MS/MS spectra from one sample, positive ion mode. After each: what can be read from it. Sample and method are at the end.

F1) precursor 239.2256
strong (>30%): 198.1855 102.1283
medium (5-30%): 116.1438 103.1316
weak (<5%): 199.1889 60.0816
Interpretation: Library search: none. No formula scored well. Low-mass fragments fit 102.1283 C6H16N+. RT 91 s.

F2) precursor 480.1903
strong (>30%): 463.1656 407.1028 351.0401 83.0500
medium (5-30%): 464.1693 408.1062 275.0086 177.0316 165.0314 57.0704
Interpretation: Best ion formula, uncertain: C20H36NO8P2+. (p = 0.64). RT 129 s.
Candidates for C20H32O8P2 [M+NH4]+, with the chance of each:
COP1(=O)OCC2(CO1)COP(=O)(Oc1ccc(C(C)(C)C)cc1C(C)(C)C)OC2 (in silico), p=0.12
something else, p=0.88
Annotated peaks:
57.0704 C4H9+
83.0500 C5H7O+
165.0314 C5H10O4P+
177.0316 C6H10O4P+
275.0086 C6H13O8P2+
351.0401 C12H17O8P2+
407.1028 C16H25O8P2+
463.1656 C20H33O8P2+

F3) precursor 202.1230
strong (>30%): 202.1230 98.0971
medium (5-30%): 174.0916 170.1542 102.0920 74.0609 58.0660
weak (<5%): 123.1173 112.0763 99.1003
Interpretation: Best ion formula, uncertain: C13H16NO+. A better scan would help confirm this. (p = 0.80). RT 108 s.
Candidates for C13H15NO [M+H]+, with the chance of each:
6-ethoxy-2,4-dimethylquinoline, CCOc1ccc2nc(C)cc(C)c2c1, p=0.24
something else, p=0.76
Annotated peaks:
58.0660 C3H8N+
74.0609 C3H8NO+
98.0971 C6H12N+
102.0920 C5H12NO+
112.0763 C6H10NO+
174.0916 C11H12NO+
202.1230 precursor

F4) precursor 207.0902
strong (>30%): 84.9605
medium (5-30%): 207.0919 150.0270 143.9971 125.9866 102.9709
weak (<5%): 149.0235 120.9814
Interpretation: Likely calcium adduct ion: CaC8H18NONa+. (p = 0.67). RT 121 s.

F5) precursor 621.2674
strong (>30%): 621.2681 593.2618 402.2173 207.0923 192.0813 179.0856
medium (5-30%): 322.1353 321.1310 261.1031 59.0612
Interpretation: Ion C31H37N6O8+, likely [M+H]+ of C31H36N6O8; structure open. (p = 0.76). RT 106 s.
Candidates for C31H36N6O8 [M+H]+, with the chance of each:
O=C(O)C1OC(n2nnc(-c3ccccc3-c3ccc(CN4C(=O)C5(CCCC5)N=C4CCCCO)cc3)n2)C(O)C(O)C1O (in silico), p=0.13
CCCCC1=NC2(CCCC2)C(=O)N1Cc1ccc(-c2ccccc2-c2nnnn2OC2OC(C(=O)O)C(O)C(O)C2O)cc1, p=0.05
something else, p=0.82
Annotated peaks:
59.0612 C2H7N2+
179.0856 C14H11+
192.0813 C14H10N+
207.0923 C14H11N2+
261.1031 C17H13N2O+
621.2681 precursor

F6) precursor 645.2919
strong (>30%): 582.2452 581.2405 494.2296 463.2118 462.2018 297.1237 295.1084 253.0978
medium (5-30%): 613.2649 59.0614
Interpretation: Ion C35H41N4O8+, likely [M+H]+ of C35H40N4O8; structure open. (p = 0.76). RT 124 s.
Candidates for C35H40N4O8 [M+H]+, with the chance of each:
C=CC1=C(C)C(=C(OC)c2[nH]c(C(OC)c3[nH]c(C=C4NC(=O)C(C)=C4C=C)c(C)c3CCC(=O)O)c(CCC(=O)O)c2C)NC1=O, p=0.19
something else, p=0.81
Annotated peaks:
59.0614 C2H7N2+
253.0978 C15H13N2O2+
295.1084 C17H15N2O3+
297.1237 C17H17N2O3+
494.2296 C27H32N3O6+
581.2405 C33H33N4O6+
613.2649 C34H37N4O7+

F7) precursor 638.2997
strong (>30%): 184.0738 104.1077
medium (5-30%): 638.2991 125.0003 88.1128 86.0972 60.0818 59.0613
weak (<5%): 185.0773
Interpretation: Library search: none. No formula scored well. Low-mass fragments fit 104.1077 C5H14NO+, 88.1128 C5H14N+, 86.0972 C5H12N+, 60.0818 C3H10N+, 59.0613 C2H7N2+. Possible markers: 104.1077 (choline). RT 119 s.

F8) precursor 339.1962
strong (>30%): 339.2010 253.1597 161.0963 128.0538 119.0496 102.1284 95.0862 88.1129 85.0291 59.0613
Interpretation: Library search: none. No formula scored well. Low-mass fragments fit 102.1284 C6H16N+, 95.0862 C7H11+, 88.1129 C5H14N+, 85.0291 C4H5O2+, 59.0613 C2H7N2+. RT 120 s.

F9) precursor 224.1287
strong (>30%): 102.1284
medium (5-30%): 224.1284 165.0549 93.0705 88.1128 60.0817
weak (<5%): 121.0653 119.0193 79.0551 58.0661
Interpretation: Composition C12H18NO3+; not identified further. A better scan would help confirm this. RT 90 s.

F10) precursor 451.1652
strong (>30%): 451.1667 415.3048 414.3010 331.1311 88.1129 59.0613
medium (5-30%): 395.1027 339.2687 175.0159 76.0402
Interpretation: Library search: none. No formula scored well. Neutral losses: C4H8 to 395.1027. Low-mass fragments fit 88.1129 C5H14N+, 76.0402 C2H6NO2+, 59.0613 C2H7N2+. RT 122 s.

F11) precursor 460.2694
strong (>30%): 119.0861
medium (5-30%): 415.2122 135.0809 120.0893 107.0862
weak (<5%): 460.2703 416.2162 281.1392 74.0972 69.0343
Interpretation: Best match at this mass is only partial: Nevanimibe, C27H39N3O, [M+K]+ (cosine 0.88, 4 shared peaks). No formula scored well. Neutral losses: C2H7N to 415.2122. Low-mass fragments fit 119.0861 C9H11+, 107.0862 C8H11+. RT 128 s.

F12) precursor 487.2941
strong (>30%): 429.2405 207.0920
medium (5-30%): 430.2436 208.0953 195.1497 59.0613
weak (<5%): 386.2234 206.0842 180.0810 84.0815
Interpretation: Best ion formula, uncertain: C27H35N8O+. (p = 0.57). RT 110 s.
Annotated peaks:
59.0613 C2H7N2+
180.0810 C13H10N+
195.1497 C11H19N2O+
207.0920 C14H11N2+
429.2405 C25H29N6O+

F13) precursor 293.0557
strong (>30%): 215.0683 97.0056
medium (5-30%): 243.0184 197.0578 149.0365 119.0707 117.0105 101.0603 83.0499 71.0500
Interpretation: Ion C7H19O8P2+, likely [M+H]+ of C7H18O8P2; structure open. Likely class: Organic phosphonic acids and derivatives. A better scan would help confirm this. (p = 0.87). RT 96 s.
Candidates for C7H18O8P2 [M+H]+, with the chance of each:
CP(=O)(O)OCC(CO)(CO)COP(C)(=O)O, p=0.37
something else, p=0.63
Annotated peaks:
71.0500 C4H7O+
83.0499 C5H7O+
97.0056 CH6O3P+
101.0603 C5H9O2+
119.0707 C5H11O3+
149.0365 C5H10O3P+
197.0578 C6H14O5P+
243.0184 C6H13O6P2+

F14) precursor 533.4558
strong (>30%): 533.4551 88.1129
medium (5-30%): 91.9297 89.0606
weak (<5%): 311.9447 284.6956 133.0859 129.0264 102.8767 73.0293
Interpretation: Composition C32H62NaO4+; not identified further. Another ion of the same compound would help confirm this. RT 89 s.

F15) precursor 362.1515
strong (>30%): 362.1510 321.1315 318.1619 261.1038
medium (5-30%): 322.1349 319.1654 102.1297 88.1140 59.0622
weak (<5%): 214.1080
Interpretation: Composition C18H21FN3O4+; not identified further. A better scan would help confirm this. Some main peaks are unassigned, so the spectrum may be mixed. RT 109 s.

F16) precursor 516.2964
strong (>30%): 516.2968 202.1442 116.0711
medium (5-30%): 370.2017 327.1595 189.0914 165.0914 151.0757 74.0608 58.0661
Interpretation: Likely COc1ccc(CC2c3cc(OC)c(OC)cc3CC[N+]2(C)CCC(=O)OCCCCCO)cc1OC (C29H42NO7, [M]+). (p = 0.77). RT 98 s.
Candidates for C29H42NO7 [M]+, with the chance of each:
COc1ccc(CC2c3cc(OC)c(OC)cc3CC[N+]2(C)CCC(=O)OCCCCCO)cc1OC, p=0.77
something else, p=0.23
Annotated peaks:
58.0661 C3H8N+
74.0608 C3H8NO+
116.0711 C5H10NO2+
151.0757 C9H11O2+
165.0914 C10H13O2+
189.0914 C12H13O2+
202.1442 C10H20NO3+
327.1595 C20H23O4+
370.2017 C22H28NO4+
516.2968 precursor

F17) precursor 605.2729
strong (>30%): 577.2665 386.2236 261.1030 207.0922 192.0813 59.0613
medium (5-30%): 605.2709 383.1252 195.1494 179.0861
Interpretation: Tentatively CCCCC1=NC2(CCCC2)C(=O)N1Cc1ccc(-c2ccccc2-c2nnn(C3OC(C(=O)O)C(O)C(O)C3O)n2)cc1 (C31H36N6O7, [M+H]+). Likely class: Benzene and substituted derivatives. (p = 0.67). RT 109 s.
Candidates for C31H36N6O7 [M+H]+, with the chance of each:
CCCCC1=NC2(CCCC2)C(=O)N1Cc1ccc(-c2ccccc2-c2nnn(C3OC(C(=O)O)C(O)C(O)C3O)n2)cc1, p=0.67
something else, p=0.33
Annotated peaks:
59.0613 C2H7N2+
179.0861 C14H11+
192.0813 C14H10N+
195.1494 C11H19N2O+
207.0922 C14H11N2+
261.1030 C17H13N2O+
605.2709 precursor

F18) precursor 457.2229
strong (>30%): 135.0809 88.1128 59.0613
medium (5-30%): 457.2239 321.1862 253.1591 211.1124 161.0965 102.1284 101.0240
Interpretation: Composition C26H33O7+; not identified further. RT 119 s.

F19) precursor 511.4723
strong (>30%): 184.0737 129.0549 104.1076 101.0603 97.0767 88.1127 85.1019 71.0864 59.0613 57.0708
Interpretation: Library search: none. No formula scored well. Low-mass fragments fit 104.1076 C5H14NO+, 97.0767 C5H9N2+, 88.1127 C5H14N+, 85.1019 C6H13+, 71.0864 C5H11+, 59.0613 C2H7N2+, 57.0708 C4H9+. Possible markers: 104.1076 (choline). RT 123 s.

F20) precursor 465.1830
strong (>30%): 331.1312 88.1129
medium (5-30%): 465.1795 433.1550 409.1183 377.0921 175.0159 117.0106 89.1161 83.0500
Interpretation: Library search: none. No formula scored well. Low-mass fragments fit 88.1129 C5H14N+. RT 125 s.

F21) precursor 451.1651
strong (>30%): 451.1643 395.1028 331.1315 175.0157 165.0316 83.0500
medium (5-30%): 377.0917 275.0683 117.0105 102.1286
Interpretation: Best ion formula, uncertain: C19H33O8P2+. (p = 0.61). RT 103 s.
Annotated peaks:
83.0500 C5H7O+
165.0316 C5H10O4P+
175.0157 C6H8O4P+
377.0917 C15H23O7P2+
395.1028 C15H25O8P2+
451.1643 precursor

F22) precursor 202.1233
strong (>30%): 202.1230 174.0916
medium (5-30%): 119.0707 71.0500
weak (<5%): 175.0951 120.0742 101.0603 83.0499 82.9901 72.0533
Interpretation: Ion C13H16NO+, likely [M+H]+ of C13H15NO; structure open. (p = 0.74). RT 93 s.
Candidates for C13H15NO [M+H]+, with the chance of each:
6-ethoxy-2,4-dimethylquinoline, CCOc1ccc2nc(C)cc(C)c2c1, p=0.39
6-ethoxy-2,3-dimethylquinoline, CCOc1ccc2nc(C)c(C)cc2c1, p=0.03
something else, p=0.58
Annotated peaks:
71.0500 C4H7O+
83.0499 C5H7O+
174.0916 C11H12NO+
202.1230 precursor

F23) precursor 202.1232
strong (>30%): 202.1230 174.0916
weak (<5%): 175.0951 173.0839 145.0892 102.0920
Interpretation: Tentatively 6-ethoxy-2,4-dimethylquinoline, CCOc1ccc2nc(C)cc(C)c2c1 (C13H15NO, [M+H]+). (p = 0.66). RT 85 s.
Candidates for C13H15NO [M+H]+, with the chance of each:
6-ethoxy-2,4-dimethylquinoline, CCOc1ccc2nc(C)cc(C)c2c1, p=0.66
something else, p=0.34
Annotated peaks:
174.0916 C11H12NO+
202.1230 precursor

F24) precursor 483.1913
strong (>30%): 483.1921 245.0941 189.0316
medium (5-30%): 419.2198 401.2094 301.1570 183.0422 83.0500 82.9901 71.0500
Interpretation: Likely metal adduct ion. (p = 0.58). RT 115 s.

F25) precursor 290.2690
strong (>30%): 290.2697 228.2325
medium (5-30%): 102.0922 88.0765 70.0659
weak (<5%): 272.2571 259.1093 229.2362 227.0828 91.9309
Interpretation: Likely 2-[decyl-[2-(2-hydroxyethoxy)ethyl]amino]ethanol, CCCCCCCCCCN(CCO)CCOCCO or a close isomer (C16H35NO3, [M+H]+). (p = 0.71). RT 124 s.
Candidates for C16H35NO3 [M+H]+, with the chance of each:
2-[decyl-[2-(2-hydroxyethoxy)ethyl]amino]ethanol, CCCCCCCCCCN(CCO)CCOCCO, p=0.71
something else, p=0.29
Annotated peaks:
70.0659 C4H8N+
88.0765 C4H10NO+
102.0922 C5H12NO+
228.2325 C14H30NO+
290.2697 precursor

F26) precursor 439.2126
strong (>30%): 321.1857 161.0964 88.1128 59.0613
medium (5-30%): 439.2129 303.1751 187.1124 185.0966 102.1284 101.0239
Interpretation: Best ion formula, uncertain: C26H31O6+. (p = 0.70). RT 108 s.
Candidates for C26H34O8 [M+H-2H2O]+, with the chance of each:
Methylprednisolone hemisuccinate, CC1CC2C(C(O)CC3(C)C2CCC3(O)C(=O)COC(=O)CCC(=O)O)C2(C)C=CC(=O)C=C12, p=0.30
CC1CC2C(C(O)CC3(C)C2CCC3(OC(=O)CCC(=O)O)C(=O)CO)C2(C)C=CC(=O)C=C12, p=0.05
something else, p=0.65
Annotated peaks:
101.0239 C4H5O3+
161.0964 C11H13O+
185.0966 C13H13O+
187.1124 C13H15O+
303.1751 C22H23O+
321.1857 C22H25O2+
439.2129 precursor

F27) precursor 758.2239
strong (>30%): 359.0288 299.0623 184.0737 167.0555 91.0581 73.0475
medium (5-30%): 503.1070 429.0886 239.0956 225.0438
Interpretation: Likely siloxane background ion. (p = 0.95). RT 90 s.

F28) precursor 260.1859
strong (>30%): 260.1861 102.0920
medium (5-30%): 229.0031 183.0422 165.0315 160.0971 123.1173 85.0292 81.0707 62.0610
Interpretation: Best ion formula, uncertain: C13H26NO4+. (p = 0.53). RT 108 s.
Annotated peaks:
62.0610 C2H8NO+
81.0707 C6H9+
85.0292 C4H5O2+
102.0920 C5H12NO+
123.1173 C9H15+
160.0971 C7H14NO3+
260.1861 precursor

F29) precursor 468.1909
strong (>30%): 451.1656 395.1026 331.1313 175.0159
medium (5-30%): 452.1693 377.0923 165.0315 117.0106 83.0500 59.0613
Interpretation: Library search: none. No formula scored well. Neutral losses: NH3 to 451.1656. Low-mass fragments fit 59.0613 C2H7N2+. RT 107 s.

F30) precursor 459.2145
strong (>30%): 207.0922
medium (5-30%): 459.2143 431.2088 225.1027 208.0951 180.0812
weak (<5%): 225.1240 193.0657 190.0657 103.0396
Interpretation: Tentatively CCCCc1nc(C)c(CC(=O)O)c(=O)n1Cc1ccc(-c2ccccc2-c2nn[nH]n2)cc1 (C25H26N6O3, [M+H]+). (p = 0.54). RT 108 s.
Candidates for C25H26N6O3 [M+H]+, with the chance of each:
CCCCc1nc(C)c(CC(=O)O)c(=O)n1Cc1ccc(-c2ccccc2-c2nn[nH]n2)cc1, p=0.54
CC(O)CCC1=NC2(CCC(=O)C2)C(=O)N1Cc1ccc(-c2ccccc2-c2nn[nH]n2)cc1 (in silico), p=0.03
something else, p=0.43
Annotated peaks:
103.0396 C4H7O3+
180.0812 C13H10N+
190.0657 C14H8N+
207.0922 C14H11N2+
225.1027 C14H13N2O+
225.1240 C11H17N2O3+
459.2143 precursor

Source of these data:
Sample origin: Homo sapiens
MS platform: Q-Exactive
Study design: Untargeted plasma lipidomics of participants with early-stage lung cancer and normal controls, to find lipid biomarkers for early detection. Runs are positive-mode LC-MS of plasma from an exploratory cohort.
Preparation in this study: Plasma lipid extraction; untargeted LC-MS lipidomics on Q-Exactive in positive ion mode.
Clinical group: early-stage lung cancer
Material: plasma
Method: positive mode LC-MS, Q-Exactive
Data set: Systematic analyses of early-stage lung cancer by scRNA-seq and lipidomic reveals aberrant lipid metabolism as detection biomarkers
